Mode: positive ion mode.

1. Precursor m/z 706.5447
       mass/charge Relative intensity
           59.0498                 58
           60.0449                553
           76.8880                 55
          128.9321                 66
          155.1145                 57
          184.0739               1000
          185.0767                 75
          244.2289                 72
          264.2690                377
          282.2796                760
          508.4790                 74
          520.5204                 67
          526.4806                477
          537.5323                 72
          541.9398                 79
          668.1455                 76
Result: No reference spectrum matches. Formula: undetermined. Mass differences fit C6H12O6 to 526.4806. Small ions: 60.0449 C2H6NO+, 59.0498 C3H7O+. RT 8.7 min.

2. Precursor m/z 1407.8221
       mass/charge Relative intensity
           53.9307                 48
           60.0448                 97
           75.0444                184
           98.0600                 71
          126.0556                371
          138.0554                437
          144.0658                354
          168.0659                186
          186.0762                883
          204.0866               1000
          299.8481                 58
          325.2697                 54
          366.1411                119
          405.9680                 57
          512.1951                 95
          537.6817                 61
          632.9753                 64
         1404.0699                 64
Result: Likely formula C66H122N2O29 ([M+H]+, ion C66H123N2O29+). Likely class: Sphingolipids. Confidence 0.89. RT 8.3 min.
Peaks:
  60.0448: C2H6NO+
  75.0444: C3H7O2+
  98.0600: C5H8NO+
  126.0556: C6H8NO2+
  138.0554: C7H8NO2+
  144.0658: C6H10NO3+
  168.0659: C8H10NO3+
  186.0762: C8H12NO4+
  204.0866: C8H14NO5+
  366.1411: C14H24NO10+

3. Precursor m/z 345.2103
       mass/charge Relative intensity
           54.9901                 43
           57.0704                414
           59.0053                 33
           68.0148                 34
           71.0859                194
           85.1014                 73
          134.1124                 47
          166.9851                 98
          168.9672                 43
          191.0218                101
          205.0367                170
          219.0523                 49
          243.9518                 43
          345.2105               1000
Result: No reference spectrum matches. Formula: undetermined. Small ions: 85.1014 C6H13+, 71.0859 C5H11+, 57.0704 C4H9+. RT 8.1 min.

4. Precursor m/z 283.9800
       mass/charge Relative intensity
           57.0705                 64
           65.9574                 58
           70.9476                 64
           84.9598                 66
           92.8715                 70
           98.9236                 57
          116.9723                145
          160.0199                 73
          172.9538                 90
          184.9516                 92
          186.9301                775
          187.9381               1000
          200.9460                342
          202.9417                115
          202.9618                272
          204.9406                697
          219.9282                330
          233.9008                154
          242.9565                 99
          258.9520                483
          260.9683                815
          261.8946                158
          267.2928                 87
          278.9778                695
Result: Reads as inorganic or metal-containing ion. Confidence 0.65. RT 7.2 min.

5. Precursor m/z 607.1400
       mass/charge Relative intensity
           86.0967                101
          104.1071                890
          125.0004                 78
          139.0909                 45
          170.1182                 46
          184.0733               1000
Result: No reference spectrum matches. Tentative formulas, best first: C18H33N4O15P2+ 0.17. Small ions: 104.1071 C5H14NO+, 86.0967 C5H12N+. RT 8.6 min.

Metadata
Organism or sample type: Mus musculus
Acquired on: Q Exactive
Preparation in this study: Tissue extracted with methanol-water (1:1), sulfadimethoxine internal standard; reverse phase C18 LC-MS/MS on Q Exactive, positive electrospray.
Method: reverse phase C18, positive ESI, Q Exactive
Material: ileum
Extract: methanol-water (1:1)
Project: ABX 3D Mouse Plates 1-16
